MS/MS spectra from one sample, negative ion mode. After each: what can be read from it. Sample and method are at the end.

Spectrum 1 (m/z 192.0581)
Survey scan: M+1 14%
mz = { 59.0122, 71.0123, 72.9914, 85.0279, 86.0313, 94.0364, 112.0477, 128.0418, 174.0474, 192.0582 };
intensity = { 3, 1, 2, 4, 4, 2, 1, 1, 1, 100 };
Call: Ion formula C7H11O6-; adduct and structure open. The selected precursor is its M+1 isotope peak. Confidence 0.97. Retention 575 s. Energy setting: 30.

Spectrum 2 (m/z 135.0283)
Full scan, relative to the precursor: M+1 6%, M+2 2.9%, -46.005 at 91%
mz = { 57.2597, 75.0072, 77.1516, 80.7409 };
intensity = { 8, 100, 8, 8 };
label = ["", "C2H3O3- (loss of C2H4O2)", "", ""]
Call: Ion formula C4H7O5-; adduct and structure open. This scan alone may not settle the call. Confidence 0.97. Retention 635 s. Energy setting: 30.

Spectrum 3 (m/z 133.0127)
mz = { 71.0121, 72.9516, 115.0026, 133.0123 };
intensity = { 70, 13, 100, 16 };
label = ["C3H3O2- (loss of CH2O3)", "", "C4H3O4- (loss of H2O)", "C4H5O5- precursor"]
Call: Tentative composition C4H5O5-. Confidence 0.52. The spectrum may be mixed. Retention 720 s. Energy setting: 30.

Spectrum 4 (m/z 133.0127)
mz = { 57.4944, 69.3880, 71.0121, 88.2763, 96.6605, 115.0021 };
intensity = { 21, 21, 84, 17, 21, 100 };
label = ["", "", "C3H3O2- (loss of CH2O3)", "", "", "C4H3O4- (loss of H2O)"]
Call: Ion formula C4H5O5-; adduct and structure open. Confidence 0.92. The spectrum may be mixed. Retention 777 s. Energy setting: 30.

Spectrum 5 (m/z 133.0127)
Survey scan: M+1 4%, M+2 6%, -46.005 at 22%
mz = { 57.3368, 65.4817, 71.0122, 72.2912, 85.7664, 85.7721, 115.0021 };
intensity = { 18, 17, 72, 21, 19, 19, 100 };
label = ["", "", "C3H3O2- (loss of CH2O3)", "", "", "", "C4H3O4- (loss of H2O)"]
Call: Ion formula C4H5O5-; adduct and structure open. Confidence 0.92. Retention 821 s. Energy setting: 30.

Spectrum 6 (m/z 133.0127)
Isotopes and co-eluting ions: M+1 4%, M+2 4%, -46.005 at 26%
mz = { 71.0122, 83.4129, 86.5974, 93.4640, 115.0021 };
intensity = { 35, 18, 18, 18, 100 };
label = ["C3H3O2- (loss of CH2O3)", "", "", "", "C4H3O4- (loss of H2O)"]
Call: Ion formula C4H5O5-; adduct and structure open. Confidence 0.92. Retention 863 s. Energy setting: 30.

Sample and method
Sample origin: Homo sapiens
Acquired on: Thermo Q Exactive Plus Orbitrap
Study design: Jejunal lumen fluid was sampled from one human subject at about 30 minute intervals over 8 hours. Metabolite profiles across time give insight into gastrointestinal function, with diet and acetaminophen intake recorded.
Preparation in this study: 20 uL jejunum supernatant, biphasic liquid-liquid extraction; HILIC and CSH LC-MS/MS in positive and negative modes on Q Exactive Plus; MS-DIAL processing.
Method: HILIC, negative mode
Material: jejunum lumen supernatant
Time: time point 4
Sample metadata: factor: Time point 4
Study: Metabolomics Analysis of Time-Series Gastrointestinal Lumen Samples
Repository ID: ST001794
